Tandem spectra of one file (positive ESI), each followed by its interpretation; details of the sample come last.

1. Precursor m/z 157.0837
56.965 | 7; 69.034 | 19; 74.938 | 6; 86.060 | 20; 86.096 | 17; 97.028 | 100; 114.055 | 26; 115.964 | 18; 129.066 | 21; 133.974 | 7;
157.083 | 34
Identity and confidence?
Fragments with one fitting formula: 129.066 C5H9N2O2+, 114.055 C5H8NO2+, 97.028 C5H5O2+, 86.060 C4H8NO+. Elutes at 0.6 min.

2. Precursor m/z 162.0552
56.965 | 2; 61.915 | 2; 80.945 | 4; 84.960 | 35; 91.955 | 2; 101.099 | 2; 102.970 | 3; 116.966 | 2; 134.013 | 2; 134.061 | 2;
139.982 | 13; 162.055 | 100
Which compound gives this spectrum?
Reads as magnesium adduct ion (MgC3H12N3OS+). Elutes at 1.1 min.

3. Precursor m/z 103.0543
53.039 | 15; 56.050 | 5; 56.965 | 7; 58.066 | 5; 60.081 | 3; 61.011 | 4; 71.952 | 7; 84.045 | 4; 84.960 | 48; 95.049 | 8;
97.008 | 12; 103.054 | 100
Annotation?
Ion formula C8H7+; adduct and structure open. This scan alone may not settle the call. Elutes at 0.5 min.

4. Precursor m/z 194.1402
58.066 | 27 = C3H8N+ (loss of C6H8N4); 107.049 | 4; 135.044 | 100; 135.092 | 100 = C8H11N2+ (loss of CH5N3); 194.140 | 16 = precursor
Which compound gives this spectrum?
Ion C9H16N5+, likely [M+H]+ of C9H15N5; structure open. Elutes at 0.6 min.

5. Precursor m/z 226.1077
55.055 | 5 = C4H7+ (loss of C7H9NO4); 82.065 | 9 = C5H8N+ (loss of C6H8O4); 83.049 | 2 = C5H7O+ (loss of C6H9NO3); 90.977 | 4; 97.028 | 2 = C5H5O2+ (loss of C6H11NO2); 100.076 | 1 = C5H10NO+ (loss of C6H6O3); 101.060 | 3 = C5H9O2+ (loss of C6H7NO2); 114.056 | 1 = C5H8NO2+ (loss of C6H8O2); 126.055 | 18 = C6H8NO2+ (loss of C5H8O2); 127.039 | 6 = C6H7O3+ (loss of C5H9NO);
129.066 | 1; 157.061 | 26; 208.096 | 9 = C11H14NO3+ (loss of H2O); 226.108 | 100 = precursor
Best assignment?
Tentative composition C11H16NO4+. Elutes at 0.6 min.
Candidates for C11H15NO4 [M+H]+, with the chance of each: 5-(3-hydroxy-2-methyl-4-oxo-1-pyridinyl)pentanoic acid, Cc1c(O)c(=O)ccn1CCCCC(=O)O, p=0.35; none of these, p=0.65

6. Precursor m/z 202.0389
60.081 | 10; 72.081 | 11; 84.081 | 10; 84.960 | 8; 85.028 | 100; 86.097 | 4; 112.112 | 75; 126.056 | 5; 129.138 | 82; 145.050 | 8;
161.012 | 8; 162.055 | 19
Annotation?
Fragments with one fitting formula: 85.028 C4H5O2+, 60.081 C3H10N+. Commonly read as 85.028 (the acylcarnitine marker), though other structures fit. Elutes at 0.5 min.

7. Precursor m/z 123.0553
57.043 | 1; 64.927 | 1; 67.055 | 1 = C5H7+ (loss of CN2O); 73.881 | 1; 80.050 | 15 = C5H6N+ (loss of HNCO); 95.049 | 14; 96.044 | 6 = C5H6NO+ (loss of HCN); 96.857 | 1; 97.008 | 4; 100.024 | 3;
105.061 | 1; 106.029 | 9 = C6H4NO+ (loss of NH3); 106.987 | 1; 110.947 | 1; 123.055 | 100 = precursor
Which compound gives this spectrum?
Likely Nicotinamide, NC(=O)c1cccnc1 (C6H6N2O, [M+H]+). Likely class: Pyridines and derivatives. Elutes at 0.5 min.
Candidates for C6H6N2O [M+H]+, with the chance of each: Nicotinamide, NC(=O)c1cccnc1, p=0.90; none of these, p=0.10

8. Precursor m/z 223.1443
55.055 | 39 = C4H7+ (loss of C8H12N2O2); 59.050 | 5 = C3H7O+ (loss of C9H12N2O); 83.049 | 9 = C5H7O+ (loss of C7H12N2O); 101.060 | 59 = C5H9O2+ (loss of C7H10N2); 122.027 | 6; 123.092 | 100 = C7H11N2+ (loss of C5H8O2); 139.902 | 4; 165.102 | 4 = C9H13N2O+ (loss of C3H6O); 223.144 | 98 = precursor
Which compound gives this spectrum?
Tentative composition C12H19N2O2+. Elutes at 0.5 min.

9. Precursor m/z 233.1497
56.050 | 9 = C3H6N+ (loss of C7H15NO4); 74.060 | 100 = C3H8NO+ (loss of C7H13NO3); 85.028 | 16 = C4H5O2+ (loss of C6H16N2O2); 86.097 | 14 = C5H12N+ (loss of C5H9NO4); 132.102 | 26 = C6H14NO2+ (loss of C4H7NO2); 187.144 | 14 = C9H19N2O2+ (loss of CH2O2); 233.150 | 12 = precursor
What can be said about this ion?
Ion C10H21N2O4+, likely [M+H]+ of C10H20N2O4; structure open. Likely class: Carboxylic acids and derivatives. Elutes at 0.6 min.
Candidates for C10H20N2O4 [M+H]+, with the chance of each: Threonylleucine, CC(C)CC(NC(=O)C(N)C(C)O)C(=O)O, p=0.30; Thr-Ile, CCC(C)C(NC(=O)C(N)C(C)O)C(=O)O, p=0.10; none of these, p=0.60

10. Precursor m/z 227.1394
86.060 | 6 = C4H8NO+ (loss of C7H11NO2); 90.977 | 12; 97.028 | 12 = C5H5O2+ (loss of C6H14N2O); 101.060 | 7 = C5H9O2+ (loss of C6H10N2O); 114.055 | 8 = C5H8NO2+ (loss of C6H11NO); 126.055 | 17 = C6H8NO2+ (loss of C5H11NO); 129.066 | 11 = C5H9N2O2+ (loss of C6H10O); 157.061 | 100 = C6H9N2O3+ (loss of C5H10); 227.139 | 7 = precursor
What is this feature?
Tentatively pentobarbital, CCCC(C)C1(CC)C(=O)NC(=O)NC1=O (C11H18N2O3, [M+H]+). Elutes at 0.7 min.
Candidates for C11H18N2O3 [M+H]+, with the chance of each: pentobarbital, CCCC(C)C1(CC)C(=O)NC(=O)NC1=O, p=0.61; Amobarbital, CCC1(CCC(C)C)C(=O)N=C(O)NC1=O, p=0.14; 5-ethyl-5-pentan-3-yl-1,3-diazinane-2,4,6-trione, CCC(CC)C1(CC)C(=O)NC(=O)NC1=O, p=0.08; none of these, p=0.17

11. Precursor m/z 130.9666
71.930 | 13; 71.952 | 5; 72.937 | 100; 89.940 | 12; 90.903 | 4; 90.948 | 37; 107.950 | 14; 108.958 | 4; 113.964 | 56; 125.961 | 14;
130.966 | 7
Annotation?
Reads as inorganic or metal-containing ion. Elutes at 0.9 min.

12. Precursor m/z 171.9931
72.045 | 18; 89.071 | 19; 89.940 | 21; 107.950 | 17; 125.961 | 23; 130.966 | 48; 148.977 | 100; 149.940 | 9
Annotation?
Reads as inorganic or metal-containing ion. Elutes at 0.6 min.

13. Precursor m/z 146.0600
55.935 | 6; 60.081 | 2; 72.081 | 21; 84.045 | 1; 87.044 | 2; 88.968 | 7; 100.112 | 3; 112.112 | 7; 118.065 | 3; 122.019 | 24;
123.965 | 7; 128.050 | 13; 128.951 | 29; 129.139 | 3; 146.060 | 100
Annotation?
Tentative composition C9H8NO+. This scan alone may not settle the call. Elutes at 0.7 min.

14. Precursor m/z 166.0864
84.960 | 24; 102.971 | 5; 120.081 | 100 = C8H10N+ phenylalanine immonium; 121.085 | 5; 123.044 | 4 = C7H7O2+ (loss of C2H5N); 142.967 | 23; 148.040 | 7
What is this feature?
Likely Phenylalanine, NC(Cc1ccccc1)C(=O)O (C9H11NO2, [M+H]+). This scan alone may not settle the call. Elutes at 0.5 min.
Candidates for C9H11NO2 [M+H]+, with the chance of each: Phenylalanine, NC(Cc1ccccc1)C(=O)O, p=0.81; none of these, p=0.19

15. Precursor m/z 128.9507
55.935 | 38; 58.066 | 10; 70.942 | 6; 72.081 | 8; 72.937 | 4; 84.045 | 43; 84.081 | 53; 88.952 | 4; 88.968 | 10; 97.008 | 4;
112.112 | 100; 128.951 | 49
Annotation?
Unknown. Elutes at 0.5 min.

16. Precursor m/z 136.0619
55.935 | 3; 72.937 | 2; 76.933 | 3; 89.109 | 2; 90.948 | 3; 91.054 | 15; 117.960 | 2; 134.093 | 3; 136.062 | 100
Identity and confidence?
Ion formula C5H6N5+; adduct and structure open. This scan alone may not settle the call. Elutes at 0.9 min.

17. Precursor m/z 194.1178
58.066 | 19 = C3H8N+ (loss of C8H8O2); 107.049 | 3 = C7H7O+ (loss of C4H9NO); 135.044 | 64 = C8H7O2+ (loss of C3H9N); 136.047 | 3; 194.118 | 100 = precursor
Identity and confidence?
Tentatively (4-carboxyphenyl)methyl-trimethylazanium, C[N+](C)(C)Cc1ccc(C(=O)O)cc1 (C11H16NO2, [M]+). Elutes at 0.8 min.
Candidates for C11H16NO2 [M]+, with the chance of each: (4-carboxyphenyl)methyl-trimethylazanium, C[N+](C)(C)Cc1ccc(C(=O)O)cc1, p=0.58; (3-carboxyphenyl)methyl-trimethylazanium, C[N+](C)(C)Cc1cccc(C(=O)O)c1, p=0.06; none of these, p=0.36

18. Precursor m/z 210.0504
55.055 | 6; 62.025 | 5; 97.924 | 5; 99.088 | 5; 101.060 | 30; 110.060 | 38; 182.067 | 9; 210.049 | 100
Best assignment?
Fragments with one fitting formula: 110.060 C6H8NO+, 55.055 C4H7+. Elutes at 0.5 min.

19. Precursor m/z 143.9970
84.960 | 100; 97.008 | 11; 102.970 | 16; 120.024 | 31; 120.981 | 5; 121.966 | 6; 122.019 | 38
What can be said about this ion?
Reads as inorganic or metal-containing ion. This scan alone may not settle the call. Elutes at 0.7 min.

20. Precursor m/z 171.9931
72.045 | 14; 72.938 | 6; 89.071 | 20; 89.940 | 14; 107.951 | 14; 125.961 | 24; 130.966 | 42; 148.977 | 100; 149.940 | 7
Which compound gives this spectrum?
Reads as inorganic or metal-containing ion. Elutes at 1.0 min.

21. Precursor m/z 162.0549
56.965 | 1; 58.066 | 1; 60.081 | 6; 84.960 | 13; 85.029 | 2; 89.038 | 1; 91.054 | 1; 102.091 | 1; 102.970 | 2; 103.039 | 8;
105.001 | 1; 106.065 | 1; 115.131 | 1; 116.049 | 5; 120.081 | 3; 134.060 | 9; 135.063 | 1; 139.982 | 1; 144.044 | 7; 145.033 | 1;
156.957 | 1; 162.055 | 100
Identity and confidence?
Ion C9H8NO2+, likely [M+H]+ of C9H7NO2; structure open. Elutes at 0.5 min.

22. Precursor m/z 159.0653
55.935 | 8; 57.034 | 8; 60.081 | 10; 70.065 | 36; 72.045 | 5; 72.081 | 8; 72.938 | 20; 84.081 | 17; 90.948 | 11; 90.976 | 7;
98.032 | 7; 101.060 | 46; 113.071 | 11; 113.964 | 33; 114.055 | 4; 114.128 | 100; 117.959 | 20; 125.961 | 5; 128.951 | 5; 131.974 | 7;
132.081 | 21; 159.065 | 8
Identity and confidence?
Fragments with one fitting formula: 113.071 C5H9N2O+, 101.060 C5H9O2+, 57.034 C3H5O+. Elutes at 0.5 min.

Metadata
Source: Rattus
Instrument: Q Exactive
Preparation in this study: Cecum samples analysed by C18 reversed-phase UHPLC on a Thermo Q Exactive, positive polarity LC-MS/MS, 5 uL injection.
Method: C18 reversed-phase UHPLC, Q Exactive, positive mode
Material: cecum
Study: SEED - Rat Cecum
Keywords: SEED, CMI, rat, cecum
